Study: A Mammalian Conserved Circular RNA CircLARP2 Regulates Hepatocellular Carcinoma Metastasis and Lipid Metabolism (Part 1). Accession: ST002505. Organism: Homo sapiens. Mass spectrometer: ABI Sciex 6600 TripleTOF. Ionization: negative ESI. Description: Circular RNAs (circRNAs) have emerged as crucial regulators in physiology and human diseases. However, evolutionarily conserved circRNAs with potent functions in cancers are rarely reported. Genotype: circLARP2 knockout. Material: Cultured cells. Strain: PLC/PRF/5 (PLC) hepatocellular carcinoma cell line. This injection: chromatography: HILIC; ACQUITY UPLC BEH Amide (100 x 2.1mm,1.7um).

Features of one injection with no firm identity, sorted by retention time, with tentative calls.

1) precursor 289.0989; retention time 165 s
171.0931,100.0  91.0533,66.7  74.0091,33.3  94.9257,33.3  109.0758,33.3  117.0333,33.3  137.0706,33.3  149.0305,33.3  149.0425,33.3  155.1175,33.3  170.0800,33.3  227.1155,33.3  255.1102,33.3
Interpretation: Ion C15H17N2O2S-, likely [M-H]- of C15H18N2O2S; structure open. A better scan would help confirm this.
Peaks: 109.0758 = C6H9N2-; 117.0333 = C8H5O-; 137.0706 = C7H9N2O-; 149.0425 = C9H9S-; 171.0931 = C11H11N2-
Possible structures for C15H18N2O2S [M-H]- (probability): CC1(C)CN2C(=O)C(NC(=O)Cc3ccccc3)C2S1 (in silico): 0.16; not listed: 0.84

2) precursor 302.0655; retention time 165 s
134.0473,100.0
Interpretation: Likely Adenosine, Nc1ncnc2c1ncn2C1OC(CO)C(O)C1O (C10H13N5O4, [M+Cl]-).
Possible structures for C10H13N5O4 [M+Cl]- (probability): Adenosine, Nc1ncnc2c1ncn2C1OC(CO)C(O)C1O: 0.82; not listed: 0.18

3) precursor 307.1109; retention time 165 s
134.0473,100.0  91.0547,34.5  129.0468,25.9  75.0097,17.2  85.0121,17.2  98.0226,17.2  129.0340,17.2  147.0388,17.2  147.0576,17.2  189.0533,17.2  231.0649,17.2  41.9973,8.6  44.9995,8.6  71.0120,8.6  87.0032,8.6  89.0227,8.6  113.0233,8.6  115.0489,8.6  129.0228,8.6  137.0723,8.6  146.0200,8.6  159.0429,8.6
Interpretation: Tentatively benzylpenilloic acid, CC1(C)SC(CNC(=O)Cc2ccccc2)NC1C(=O)O (C15H20N2O3S, [M-H]-). A better scan would help confirm this.
Peaks: 41.9973 = CNO-; 44.9995 = CHO2-; 75.0097 = C2H3O3-; 85.0121 = C4H5S-; 87.0032 = C2H3N2S-; 89.0227 = C3H5O3-; 91.0547 = C7H7-; 113.0233 = C5H5O3-; 129.0340 = C9H5O-; 129.0468 = C8H5N2-; 137.0723 = C7H9N2O-; 147.0576 = C8H7N2O-
Possible structures for C15H20N2O3S [M-H]- (probability): benzylpenilloic acid, CC1(C)SC(CNC(=O)Cc2ccccc2)NC1C(=O)O: 0.68; not listed: 0.32

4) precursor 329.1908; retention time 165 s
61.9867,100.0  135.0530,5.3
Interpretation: Tentative formulas, best first: C16H29N2O3S- (73% of fragment height).

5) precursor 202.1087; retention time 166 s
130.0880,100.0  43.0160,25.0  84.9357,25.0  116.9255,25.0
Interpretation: Best ion formula, uncertain: C9H16NO4-. Likely class: Carboxylic acids and derivatives.
Peaks: 130.0880 = C6H12NO2- (C3H4O2 lost)

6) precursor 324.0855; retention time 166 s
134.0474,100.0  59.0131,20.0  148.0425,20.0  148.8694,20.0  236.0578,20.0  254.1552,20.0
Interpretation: Fragments with one fitting formula: 59.0131 C2H3O2-. Tentative formulas, best first: C15H15FNO6- (72% of fragment height); C10H18N3O7S- (72% of fragment height).

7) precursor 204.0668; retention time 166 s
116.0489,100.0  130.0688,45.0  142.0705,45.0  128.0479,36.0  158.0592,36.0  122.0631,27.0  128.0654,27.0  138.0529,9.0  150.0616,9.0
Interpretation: Ion formula C11H10NO3-; adduct and structure open.

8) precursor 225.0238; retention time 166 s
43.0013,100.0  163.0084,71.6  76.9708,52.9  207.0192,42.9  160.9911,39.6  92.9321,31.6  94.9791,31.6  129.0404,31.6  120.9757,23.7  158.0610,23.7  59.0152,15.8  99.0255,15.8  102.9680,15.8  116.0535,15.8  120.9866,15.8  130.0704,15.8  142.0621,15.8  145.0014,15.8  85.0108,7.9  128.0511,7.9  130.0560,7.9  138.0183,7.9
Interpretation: Fragments with one fitting formula: 59.0152 C2H3O2-.

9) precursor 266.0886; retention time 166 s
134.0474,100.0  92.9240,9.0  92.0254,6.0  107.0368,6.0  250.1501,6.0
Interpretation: Likely Adenosine, Nc1ncnc2c1ncn2C1OC(CO)C(O)C1O (C10H13N5O4, [M-H]-).
Peaks: 92.0254 = C4H2N3-; 107.0368 = C4H3N4-; 134.0474 = C5H4N5- deprotonated adenine
Possible structures for C10H13N5O4 [M-H]- (probability): Adenosine, Nc1ncnc2c1ncn2C1OC(CO)C(O)C1O: 0.77; not listed: 0.23

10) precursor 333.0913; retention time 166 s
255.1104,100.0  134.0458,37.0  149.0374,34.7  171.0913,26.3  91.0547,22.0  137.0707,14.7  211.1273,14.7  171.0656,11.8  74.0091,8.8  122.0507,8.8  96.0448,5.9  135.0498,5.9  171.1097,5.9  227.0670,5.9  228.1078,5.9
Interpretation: Ion C16H17N2O4S-, likely [M-H]- of C16H18N2O4S; structure open.
Peaks: 91.0547 = C7H7-; 96.0448 = C5H6NO-; 134.0458 = C4H8NO4-; 137.0707 = C7H9N2O-; 149.0374 = C4H9N2O2S-; 171.0656 = C8H11O4-; 171.0913 = C11H11N2-; 227.0670 = C13H11N2S-
Possible structures for C16H18N2O4S [M-H]- (probability): Penicillin G, CC1(C)SC2C(NC(=O)Cc3ccccc3)C(=O)N2C1C(=O)O: 0.16; benzylpenillic acid, CC1(C)SC2C(C(=O)O)N=C(Cc3ccccc3)N2C1C(=O)O: 0.14; benzylpenicillenic acid, CC(C)(S)C(NC=C1N=C(Cc2ccccc2)OC1=O)C(=O)O: 0.09; not listed: 0.61

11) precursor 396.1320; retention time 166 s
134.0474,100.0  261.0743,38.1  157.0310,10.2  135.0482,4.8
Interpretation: Tentative formulas, best first: C15H26NO9S- (100% of fragment height).

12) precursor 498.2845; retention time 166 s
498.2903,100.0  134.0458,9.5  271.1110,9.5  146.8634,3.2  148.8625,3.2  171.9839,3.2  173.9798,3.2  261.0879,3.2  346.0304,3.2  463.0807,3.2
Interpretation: Best ion formula, uncertain: C26H44NO6S-. A better scan would help confirm this.
Peaks: 134.0458 = C4H8NO4-; 271.1110 = C20H15O-; 498.2903 = C26H44NO6S- precursor
Possible structures for C26H45NO6S [M-H]- (probability): Taurodeoxycholic acid, CC(CCC(=O)NCCS(=O)(=O)O)C1CCC2C3CCC4CC(O)CCC4(C)C3CC(O)C12C: 0.18; not listed: 0.82

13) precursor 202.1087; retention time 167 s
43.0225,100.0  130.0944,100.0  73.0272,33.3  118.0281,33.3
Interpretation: Ion formula C9H16NO4-; adduct and structure open. A better scan would help confirm this. Much of the strong signal is not assigned to this ion.

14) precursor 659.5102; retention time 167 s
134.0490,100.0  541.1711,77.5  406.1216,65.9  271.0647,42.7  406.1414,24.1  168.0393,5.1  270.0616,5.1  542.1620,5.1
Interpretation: Best ion formula, uncertain: C36H72N2O6P-. A better scan would help confirm this.

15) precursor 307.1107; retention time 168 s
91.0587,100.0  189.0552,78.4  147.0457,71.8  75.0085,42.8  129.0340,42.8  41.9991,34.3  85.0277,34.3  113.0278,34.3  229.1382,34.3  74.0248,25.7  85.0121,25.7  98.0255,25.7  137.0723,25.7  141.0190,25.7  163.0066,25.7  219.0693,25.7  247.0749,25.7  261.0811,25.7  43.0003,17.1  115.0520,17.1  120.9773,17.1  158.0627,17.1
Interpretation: Tentatively benzylpenilloic acid, CC1(C)SC(CNC(=O)Cc2ccccc2)NC1C(=O)O (C15H20N2O3S, [M-H]-). A better scan would help confirm this.
Peaks: 41.9991 = CNO-; 74.0248 = C2H4NO2-; 75.0085 = C2H3O3-; 85.0121 = C4H5S-; 85.0277 = C4H5O2-; 91.0587 = C4H11S-; 98.0255 = C4H4NO2-; 115.0520 = C4H7N2O2-; 129.0340 = C9H5O-; 137.0723 = C7H9N2O-; 147.0457 = C9H7O2-; 158.0627 = C7H12NOS-; 189.0552 = C11H9O3-
Possible structures for C15H20N2O3S [M-H]- (probability): benzylpenilloic acid, CC1(C)SC(CNC(=O)Cc2ccccc2)NC1C(=O)O: 0.63; not listed: 0.37

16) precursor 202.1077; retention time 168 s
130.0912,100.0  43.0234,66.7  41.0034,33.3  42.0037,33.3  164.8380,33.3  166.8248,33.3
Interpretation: Best ion formula, uncertain: C9H16NO4-. A better scan would help confirm this. Much of the strong signal is not assigned to this ion.

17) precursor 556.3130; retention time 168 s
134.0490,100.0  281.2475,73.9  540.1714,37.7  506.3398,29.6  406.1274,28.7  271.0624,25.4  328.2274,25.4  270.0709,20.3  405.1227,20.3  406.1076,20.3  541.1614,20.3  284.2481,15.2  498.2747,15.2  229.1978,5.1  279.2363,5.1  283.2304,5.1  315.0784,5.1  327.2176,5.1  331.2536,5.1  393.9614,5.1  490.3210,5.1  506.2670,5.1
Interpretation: A weak lead: LPC 18:1, C26H52NO7P, [M+Cl]-. A better scan would help confirm this. The spectrum may be mixed.
Peaks: 229.1978 = C17H25-; 281.2475 = C18H33O2-; 315.0784 = C11H21ClO6P-; 328.2274 = C14H35NO5P-; 498.2747 = C23H46ClNO6P- (C3H6O lost)

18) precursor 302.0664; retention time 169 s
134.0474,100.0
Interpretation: [M+Cl]- of C10H13N5O4; probably Adenosine, Nc1ncnc2c1ncn2C1OC(CO)C(O)C1O or a near isomer.
Possible structures for C10H13N5O4 [M+Cl]- (probability): Adenosine, Nc1ncnc2c1ncn2C1OC(CO)C(O)C1O: 0.22; 2-(hydroxymethyl)-5-(2-imino-1H-purin-9-yl)oxolane-3,4-diol, N=c1nc2c(c[nH]1)ncn2C1OC(CO)C(O)C1O: 0.04; not listed: 0.74

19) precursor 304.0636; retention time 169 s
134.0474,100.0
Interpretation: [M+Cl]- of C10H13N5O4; a weak lead is Adenosine, Nc1ncnc2c1ncn2C1OC(CO)C(O)C1O or something close to it. The selected precursor is its M+2 isotope peak.

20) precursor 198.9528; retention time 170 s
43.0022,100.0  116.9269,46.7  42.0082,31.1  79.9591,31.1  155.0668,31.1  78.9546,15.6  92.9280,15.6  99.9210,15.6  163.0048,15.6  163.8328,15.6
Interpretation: Likely inorganic or metal-containing ion. A better scan would help confirm this.

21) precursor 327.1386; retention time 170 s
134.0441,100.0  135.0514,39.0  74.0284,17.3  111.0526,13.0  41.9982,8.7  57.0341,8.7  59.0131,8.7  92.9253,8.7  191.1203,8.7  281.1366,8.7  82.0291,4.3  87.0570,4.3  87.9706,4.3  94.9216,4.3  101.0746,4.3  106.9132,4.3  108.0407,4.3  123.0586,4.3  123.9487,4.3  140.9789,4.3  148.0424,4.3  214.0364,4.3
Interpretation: Fragments with one fitting formula: 59.0131 C2H3O2-, 57.0341 C3H5O-.

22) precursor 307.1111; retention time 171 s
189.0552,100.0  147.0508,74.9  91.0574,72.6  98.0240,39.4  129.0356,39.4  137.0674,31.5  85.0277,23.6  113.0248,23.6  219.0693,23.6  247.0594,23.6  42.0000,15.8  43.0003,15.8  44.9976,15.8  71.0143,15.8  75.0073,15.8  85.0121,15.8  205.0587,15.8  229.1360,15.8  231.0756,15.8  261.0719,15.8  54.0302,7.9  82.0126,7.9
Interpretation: Tentatively benzylpenilloic acid, CC1(C)SC(CNC(=O)Cc2ccccc2)NC1C(=O)O (C15H20N2O3S, [M-H]-). A better scan would help confirm this.
Peaks: 42.0000 = CNO-; 44.9976 = CHO2-; 71.0143 = C3H3O2-; 75.0073 = C2H3O3-; 85.0121 = C4H5S-; 85.0277 = C4H5O2-; 91.0574 = C4H11S-; 98.0240 = C4H4NO2-; 113.0248 = C5H5O3-; 129.0356 = C9H5O-; 189.0552 = C11H9O3-; 229.1360 = C14H17N2O- (CH2O2S lost); 231.0756 = C12H11N2O3- (C3H8S lost); 261.0719 = C13H13N2O2S- (C2H6O lost)
Possible structures for C15H20N2O3S [M-H]- (probability): benzylpenilloic acid, CC1(C)SC(CNC(=O)Cc2ccccc2)NC1C(=O)O: 0.67; not listed: 0.33
